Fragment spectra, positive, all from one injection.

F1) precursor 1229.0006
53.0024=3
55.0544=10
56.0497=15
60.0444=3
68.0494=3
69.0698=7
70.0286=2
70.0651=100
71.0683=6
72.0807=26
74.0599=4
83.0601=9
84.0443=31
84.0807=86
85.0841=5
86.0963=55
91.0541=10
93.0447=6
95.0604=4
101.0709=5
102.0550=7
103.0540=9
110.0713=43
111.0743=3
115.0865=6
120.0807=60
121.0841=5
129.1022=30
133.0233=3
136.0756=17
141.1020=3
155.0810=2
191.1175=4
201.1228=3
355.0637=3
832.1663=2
Fragments with one fitting formula: 136.0756 C8H10NO+, 129.1022 C6H13N2O+, 120.0807 C8H10N+, 115.0865 C5H11N2O+, 110.0713 C5H8N3+, 103.0540 C8H7+, 102.0550 C4H8NO2+, 93.0447 C5H5N2+, 91.0541 C7H7+, 86.0963 C5H12N+, 84.0807 C5H10N+, 84.0443 C4H6NO+, 83.0601 C4H7N2+, 72.0807 C4H10N+, 70.0651 C4H8N+, 69.0698 C5H9+, 56.0497 C3H6N+, 55.0544 C4H7+. Possible markers: 136.0756 (tyrosine immonium), 120.0807 (phenylalanine immonium), 110.0713 (histidine immonium). Eluted at 299 s.

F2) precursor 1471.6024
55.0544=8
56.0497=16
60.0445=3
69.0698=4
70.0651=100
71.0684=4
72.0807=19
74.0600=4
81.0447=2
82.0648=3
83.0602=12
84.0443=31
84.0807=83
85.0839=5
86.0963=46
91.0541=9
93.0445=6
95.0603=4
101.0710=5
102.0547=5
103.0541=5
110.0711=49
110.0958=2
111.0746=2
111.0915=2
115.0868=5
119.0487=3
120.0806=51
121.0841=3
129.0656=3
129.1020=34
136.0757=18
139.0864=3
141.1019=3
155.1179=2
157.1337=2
Fragments with one fitting formula: 136.0757 C8H10NO+, 129.1020 C6H13N2O+, 120.0806 C8H10N+, 115.0868 C5H11N2O+, 110.0711 C5H8N3+, 103.0541 C8H7+, 101.0710 C4H9N2O+, 93.0445 C5H5N2+, 91.0541 C7H7+, 86.0963 C5H12N+, 84.0807 C5H10N+, 84.0443 C4H6NO+, 83.0602 C4H7N2+, 72.0807 C4H10N+, 70.0651 C4H8N+, 56.0497 C3H6N+, 55.0544 C4H7+. Possible markers: 136.0757 (tyrosine immonium), 120.0806 (phenylalanine immonium), 110.0711 (histidine immonium). Eluted at 299 s.

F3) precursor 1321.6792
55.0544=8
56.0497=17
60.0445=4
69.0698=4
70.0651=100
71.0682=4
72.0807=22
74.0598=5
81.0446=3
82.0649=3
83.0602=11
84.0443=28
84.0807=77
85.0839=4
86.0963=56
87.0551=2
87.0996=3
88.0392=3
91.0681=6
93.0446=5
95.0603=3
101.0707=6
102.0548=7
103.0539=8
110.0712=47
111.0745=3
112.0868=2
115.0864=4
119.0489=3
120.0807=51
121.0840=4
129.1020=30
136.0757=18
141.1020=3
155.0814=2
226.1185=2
Fragments with one fitting formula: 136.0757 C8H10NO+, 129.1020 C6H13N2O+, 120.0807 C8H10N+, 110.0712 C5H8N3+, 103.0539 C8H7+, 102.0548 C4H8NO2+, 101.0707 C4H9N2O+, 93.0446 C5H5N2+, 86.0963 C5H12N+, 84.0807 C5H10N+, 84.0443 C4H6NO+, 83.0602 C4H7N2+, 72.0807 C4H10N+, 70.0651 C4H8N+, 56.0497 C3H6N+, 55.0544 C4H7+. Possible markers: 136.0757 (tyrosine immonium), 120.0807 (phenylalanine immonium), 110.0712 (histidine immonium). Eluted at 300 s.

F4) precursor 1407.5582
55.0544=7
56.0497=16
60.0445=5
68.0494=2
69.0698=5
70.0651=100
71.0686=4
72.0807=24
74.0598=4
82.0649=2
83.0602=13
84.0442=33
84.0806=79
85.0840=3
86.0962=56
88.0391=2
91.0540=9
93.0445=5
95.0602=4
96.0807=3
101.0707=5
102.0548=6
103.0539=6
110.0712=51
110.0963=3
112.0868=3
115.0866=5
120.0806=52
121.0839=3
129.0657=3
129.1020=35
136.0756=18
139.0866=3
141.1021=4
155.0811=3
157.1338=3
Fragments with one fitting formula: 136.0756 C8H10NO+, 129.1020 C6H13N2O+, 120.0806 C8H10N+, 115.0866 C5H11N2O+, 110.0712 C5H8N3+, 103.0539 C8H7+, 102.0548 C4H8NO2+, 93.0445 C5H5N2+, 91.0540 C7H7+, 86.0962 C5H12N+, 84.0806 C5H10N+, 84.0442 C4H6NO+, 83.0602 C4H7N2+, 72.0807 C4H10N+, 70.0651 C4H8N+, 56.0497 C3H6N+, 55.0544 C4H7+. Possible markers: 136.0756 (tyrosine immonium), 120.0806 (phenylalanine immonium), 110.0712 (histidine immonium). Eluted at 301 s.

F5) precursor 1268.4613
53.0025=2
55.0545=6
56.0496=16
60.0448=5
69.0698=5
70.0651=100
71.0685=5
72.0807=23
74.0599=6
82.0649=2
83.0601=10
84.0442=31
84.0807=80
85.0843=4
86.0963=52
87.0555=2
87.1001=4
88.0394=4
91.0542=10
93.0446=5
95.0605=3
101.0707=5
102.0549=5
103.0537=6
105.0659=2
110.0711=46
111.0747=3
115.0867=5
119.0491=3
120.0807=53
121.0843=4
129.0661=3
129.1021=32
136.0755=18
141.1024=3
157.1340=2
Fragments with one fitting formula: 136.0755 C8H10NO+, 129.1021 C6H13N2O+, 120.0807 C8H10N+, 110.0711 C5H8N3+, 103.0537 C8H7+, 102.0549 C4H8NO2+, 101.0707 C4H9N2O+, 93.0446 C5H5N2+, 91.0542 C7H7+, 86.0963 C5H12N+, 84.0807 C5H10N+, 84.0442 C4H6NO+, 83.0601 C4H7N2+, 74.0599 C3H8NO+, 72.0807 C4H10N+, 70.0651 C4H8N+, 56.0496 C3H6N+, 55.0545 C4H7+. Possible markers: 136.0755 (tyrosine immonium), 120.0807 (phenylalanine immonium), 110.0711 (histidine immonium). Eluted at 301 s.

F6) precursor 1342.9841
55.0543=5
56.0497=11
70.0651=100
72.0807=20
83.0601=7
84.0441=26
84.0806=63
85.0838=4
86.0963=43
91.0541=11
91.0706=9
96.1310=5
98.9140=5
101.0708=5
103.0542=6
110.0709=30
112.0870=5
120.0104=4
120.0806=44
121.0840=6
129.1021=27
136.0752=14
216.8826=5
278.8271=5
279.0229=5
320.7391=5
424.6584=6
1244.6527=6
Fragments with one fitting formula: 136.0752 C8H10NO+, 129.1021 C6H13N2O+, 120.0806 C8H10N+, 110.0709 C5H8N3+, 103.0542 C8H7+, 101.0708 C4H9N2O+, 91.0541 C7H7+, 86.0963 C5H12N+, 84.0806 C5H10N+, 84.0441 C4H6NO+, 83.0601 C4H7N2+, 72.0807 C4H10N+, 70.0651 C4H8N+, 56.0497 C3H6N+. Possible markers: 120.0806 (phenylalanine immonium), 110.0709 (histidine immonium), 86.0963 (leucine or isoleucine immonium). Eluted at 301 s.

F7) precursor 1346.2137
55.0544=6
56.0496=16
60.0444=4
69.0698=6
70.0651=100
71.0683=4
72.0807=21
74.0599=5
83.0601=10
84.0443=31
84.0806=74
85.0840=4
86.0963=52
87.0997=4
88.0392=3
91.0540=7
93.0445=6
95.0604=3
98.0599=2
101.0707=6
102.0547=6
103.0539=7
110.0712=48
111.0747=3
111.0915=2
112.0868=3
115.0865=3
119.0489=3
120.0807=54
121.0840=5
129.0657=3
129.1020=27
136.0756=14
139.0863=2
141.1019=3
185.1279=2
Fragments with one fitting formula: 136.0756 C8H10NO+, 129.1020 C6H13N2O+, 120.0807 C8H10N+, 110.0712 C5H8N3+, 103.0539 C8H7+, 102.0547 C4H8NO2+, 101.0707 C4H9N2O+, 93.0445 C5H5N2+, 91.0540 C7H7+, 86.0963 C5H12N+, 84.0806 C5H10N+, 84.0443 C4H6NO+, 83.0601 C4H7N2+, 74.0599 C3H8NO+, 72.0807 C4H10N+, 70.0651 C4H8N+, 69.0698 C5H9+, 56.0496 C3H6N+, 55.0544 C4H7+. Possible markers: 120.0807 (phenylalanine immonium), 110.0712 (histidine immonium), 86.0963 (leucine or isoleucine immonium). Eluted at 303 s.

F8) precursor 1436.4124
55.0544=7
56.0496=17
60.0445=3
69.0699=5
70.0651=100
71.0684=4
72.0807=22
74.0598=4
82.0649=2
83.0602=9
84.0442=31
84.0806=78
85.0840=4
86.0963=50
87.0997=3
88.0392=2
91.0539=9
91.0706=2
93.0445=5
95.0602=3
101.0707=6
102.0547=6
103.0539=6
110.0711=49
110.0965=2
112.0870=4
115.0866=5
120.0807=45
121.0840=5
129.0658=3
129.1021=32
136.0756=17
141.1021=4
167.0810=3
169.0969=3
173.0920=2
Fragments with one fitting formula: 136.0756 C8H10NO+, 129.1021 C6H13N2O+, 120.0807 C8H10N+, 110.0711 C5H8N3+, 103.0539 C8H7+, 102.0547 C4H8NO2+, 101.0707 C4H9N2O+, 93.0445 C5H5N2+, 91.0539 C7H7+, 86.0963 C5H12N+, 84.0806 C5H10N+, 84.0442 C4H6NO+, 83.0602 C4H7N2+, 72.0807 C4H10N+, 70.0651 C4H8N+, 56.0496 C3H6N+, 55.0544 C4H7+. Possible markers: 136.0756 (tyrosine immonium), 120.0807 (phenylalanine immonium), 110.0711 (histidine immonium). Eluted at 303 s.

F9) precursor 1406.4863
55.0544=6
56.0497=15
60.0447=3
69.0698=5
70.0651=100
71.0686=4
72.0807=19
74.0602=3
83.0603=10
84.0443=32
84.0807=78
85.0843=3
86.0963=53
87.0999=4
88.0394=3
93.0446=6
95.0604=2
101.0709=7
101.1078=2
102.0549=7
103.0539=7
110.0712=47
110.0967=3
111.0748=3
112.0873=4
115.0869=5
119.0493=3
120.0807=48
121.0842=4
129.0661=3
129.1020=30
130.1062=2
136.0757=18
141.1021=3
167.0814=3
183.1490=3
Fragments with one fitting formula: 136.0757 C8H10NO+, 129.1020 C6H13N2O+, 120.0807 C8H10N+, 110.0712 C5H8N3+, 103.0539 C8H7+, 102.0549 C4H8NO2+, 101.0709 C4H9N2O+, 93.0446 C5H5N2+, 86.0963 C5H12N+, 84.0807 C5H10N+, 84.0443 C4H6NO+, 83.0603 C4H7N2+, 72.0807 C4H10N+, 70.0651 C4H8N+, 69.0698 C5H9+, 56.0497 C3H6N+, 55.0544 C4H7+. Possible markers: 136.0757 (tyrosine immonium), 120.0807 (phenylalanine immonium), 110.0712 (histidine immonium). Eluted at 304 s.

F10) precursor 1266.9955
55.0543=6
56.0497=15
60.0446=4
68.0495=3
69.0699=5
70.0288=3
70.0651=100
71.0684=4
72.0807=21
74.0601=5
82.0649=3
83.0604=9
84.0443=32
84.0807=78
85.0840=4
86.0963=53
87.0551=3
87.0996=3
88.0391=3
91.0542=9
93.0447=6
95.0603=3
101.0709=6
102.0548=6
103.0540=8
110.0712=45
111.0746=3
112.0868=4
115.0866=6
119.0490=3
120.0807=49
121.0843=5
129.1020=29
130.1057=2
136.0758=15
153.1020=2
Fragments with one fitting formula: 136.0758 C8H10NO+, 129.1020 C6H13N2O+, 120.0807 C8H10N+, 115.0866 C5H11N2O+, 110.0712 C5H8N3+, 103.0540 C8H7+, 102.0548 C4H8NO2+, 101.0709 C4H9N2O+, 93.0447 C5H5N2+, 91.0542 C7H7+, 86.0963 C5H12N+, 84.0807 C5H10N+, 84.0443 C4H6NO+, 83.0604 C4H7N2+, 72.0807 C4H10N+, 70.0651 C4H8N+, 69.0699 C5H9+, 56.0497 C3H6N+, 55.0543 C4H7+. Possible markers: 136.0758 (tyrosine immonium), 120.0807 (phenylalanine immonium), 110.0712 (histidine immonium). Eluted at 306 s.

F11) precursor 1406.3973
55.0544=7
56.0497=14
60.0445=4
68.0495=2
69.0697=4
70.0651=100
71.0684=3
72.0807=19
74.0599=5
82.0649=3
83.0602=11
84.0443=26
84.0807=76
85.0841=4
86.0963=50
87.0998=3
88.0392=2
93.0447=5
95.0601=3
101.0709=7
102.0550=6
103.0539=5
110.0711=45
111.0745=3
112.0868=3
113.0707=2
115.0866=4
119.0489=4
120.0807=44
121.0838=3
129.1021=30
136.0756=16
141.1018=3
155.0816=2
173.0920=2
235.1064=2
Fragments with one fitting formula: 136.0756 C8H10NO+, 129.1021 C6H13N2O+, 120.0807 C8H10N+, 110.0711 C5H8N3+, 102.0550 C4H8NO2+, 101.0709 C4H9N2O+, 93.0447 C5H5N2+, 86.0963 C5H12N+, 84.0807 C5H10N+, 84.0443 C4H6NO+, 83.0602 C4H7N2+, 72.0807 C4H10N+, 70.0651 C4H8N+, 56.0497 C3H6N+, 55.0544 C4H7+. Possible markers: 136.0756 (tyrosine immonium), 120.0807 (phenylalanine immonium), 110.0711 (histidine immonium). Eluted at 306 s.

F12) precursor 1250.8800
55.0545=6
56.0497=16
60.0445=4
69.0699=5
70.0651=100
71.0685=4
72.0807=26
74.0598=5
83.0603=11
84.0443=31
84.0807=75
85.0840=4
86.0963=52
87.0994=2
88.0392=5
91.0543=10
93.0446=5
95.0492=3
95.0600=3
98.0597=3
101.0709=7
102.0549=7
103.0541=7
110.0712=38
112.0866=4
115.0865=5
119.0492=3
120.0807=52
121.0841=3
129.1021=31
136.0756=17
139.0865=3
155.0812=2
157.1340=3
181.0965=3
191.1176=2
Fragments with one fitting formula: 136.0756 C8H10NO+, 129.1021 C6H13N2O+, 120.0807 C8H10N+, 110.0712 C5H8N3+, 103.0541 C8H7+, 102.0549 C4H8NO2+, 101.0709 C4H9N2O+, 93.0446 C5H5N2+, 91.0543 C7H7+, 86.0963 C5H12N+, 84.0807 C5H10N+, 84.0443 C4H6NO+, 83.0603 C4H7N2+, 72.0807 C4H10N+, 70.0651 C4H8N+, 56.0497 C3H6N+, 55.0545 C4H7+. Possible markers: 136.0756 (tyrosine immonium), 120.0807 (phenylalanine immonium), 110.0712 (histidine immonium). Eluted at 306 s.

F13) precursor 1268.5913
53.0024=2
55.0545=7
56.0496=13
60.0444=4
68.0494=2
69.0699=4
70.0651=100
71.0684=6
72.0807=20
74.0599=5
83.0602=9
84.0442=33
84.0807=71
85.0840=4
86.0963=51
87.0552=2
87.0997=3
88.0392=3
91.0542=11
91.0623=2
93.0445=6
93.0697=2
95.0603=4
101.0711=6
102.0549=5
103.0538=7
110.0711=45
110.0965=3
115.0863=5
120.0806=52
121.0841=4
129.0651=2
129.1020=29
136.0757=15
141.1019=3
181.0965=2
Fragments with one fitting formula: 136.0757 C8H10NO+, 129.1020 C6H13N2O+, 120.0806 C8H10N+, 110.0711 C5H8N3+, 103.0538 C8H7+, 101.0711 C4H9N2O+, 93.0445 C5H5N2+, 91.0542 C7H7+, 86.0963 C5H12N+, 84.0807 C5H10N+, 84.0442 C4H6NO+, 83.0602 C4H7N2+, 74.0599 C3H8NO+, 72.0807 C4H10N+, 70.0651 C4H8N+, 56.0496 C3H6N+, 55.0545 C4H7+. Possible markers: 136.0757 (tyrosine immonium), 120.0806 (phenylalanine immonium), 110.0711 (histidine immonium). Eluted at 307 s.

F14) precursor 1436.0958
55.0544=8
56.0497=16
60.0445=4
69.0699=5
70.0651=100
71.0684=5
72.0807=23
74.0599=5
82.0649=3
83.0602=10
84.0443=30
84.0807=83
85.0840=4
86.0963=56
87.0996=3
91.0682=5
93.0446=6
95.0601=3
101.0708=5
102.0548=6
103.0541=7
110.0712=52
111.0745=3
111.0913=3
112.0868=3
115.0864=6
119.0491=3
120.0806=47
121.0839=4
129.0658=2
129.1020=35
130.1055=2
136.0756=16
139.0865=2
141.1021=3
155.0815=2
Fragments with one fitting formula: 136.0756 C8H10NO+, 129.1020 C6H13N2O+, 120.0806 C8H10N+, 115.0864 C5H11N2O+, 110.0712 C5H8N3+, 103.0541 C8H7+, 102.0548 C4H8NO2+, 93.0446 C5H5N2+, 86.0963 C5H12N+, 84.0807 C5H10N+, 84.0443 C4H6NO+, 83.0602 C4H7N2+, 74.0599 C3H8NO+, 72.0807 C4H10N+, 70.0651 C4H8N+, 56.0497 C3H6N+, 55.0544 C4H7+. Possible markers: 136.0756 (tyrosine immonium), 120.0806 (phenylalanine immonium), 110.0712 (histidine immonium). Eluted at 307 s.

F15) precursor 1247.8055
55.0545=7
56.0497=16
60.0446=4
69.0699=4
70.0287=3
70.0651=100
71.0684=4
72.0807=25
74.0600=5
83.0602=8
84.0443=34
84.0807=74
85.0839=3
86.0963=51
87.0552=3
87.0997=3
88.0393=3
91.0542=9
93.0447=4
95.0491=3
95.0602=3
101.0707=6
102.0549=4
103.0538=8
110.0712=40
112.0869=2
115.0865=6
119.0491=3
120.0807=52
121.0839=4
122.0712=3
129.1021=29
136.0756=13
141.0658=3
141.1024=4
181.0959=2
Fragments with one fitting formula: 136.0756 C8H10NO+, 129.1021 C6H13N2O+, 120.0807 C8H10N+, 115.0865 C5H11N2O+, 110.0712 C5H8N3+, 103.0538 C8H7+, 101.0707 C4H9N2O+, 91.0542 C7H7+, 86.0963 C5H12N+, 84.0807 C5H10N+, 84.0443 C4H6NO+, 83.0602 C4H7N2+, 72.0807 C4H10N+, 70.0651 C4H8N+, 56.0497 C3H6N+, 55.0545 C4H7+. Possible markers: 120.0807 (phenylalanine immonium), 110.0712 (histidine immonium), 86.0963 (leucine or isoleucine immonium). Eluted at 308 s.

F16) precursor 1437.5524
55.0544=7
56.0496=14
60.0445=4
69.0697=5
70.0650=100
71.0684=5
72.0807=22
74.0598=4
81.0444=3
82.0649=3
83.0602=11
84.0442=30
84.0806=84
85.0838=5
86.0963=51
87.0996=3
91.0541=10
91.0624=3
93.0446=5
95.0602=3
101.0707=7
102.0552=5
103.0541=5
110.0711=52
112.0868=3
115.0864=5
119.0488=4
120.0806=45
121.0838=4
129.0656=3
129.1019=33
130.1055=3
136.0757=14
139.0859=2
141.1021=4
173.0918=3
Fragments with one fitting formula: 136.0757 C8H10NO+, 129.1019 C6H13N2O+, 120.0806 C8H10N+, 110.0711 C5H8N3+, 103.0541 C8H7+, 102.0552 C4H8NO2+, 101.0707 C4H9N2O+, 93.0446 C5H5N2+, 91.0541 C7H7+, 86.0963 C5H12N+, 84.0806 C5H10N+, 84.0442 C4H6NO+, 83.0602 C4H7N2+, 72.0807 C4H10N+, 70.0650 C4H8N+, 56.0496 C3H6N+, 55.0544 C4H7+. Possible markers: 120.0806 (phenylalanine immonium), 110.0711 (histidine immonium), 86.0963 (leucine or isoleucine immonium). Eluted at 309 s.

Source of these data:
Sample origin: Mus musculus
MS platform: Q Exactive
Extract: 70% methanol
Material: blood serum
Data set: BAAT knockout mouse metabolome
Tags: Mouse, bile acid, BAAT
Accession: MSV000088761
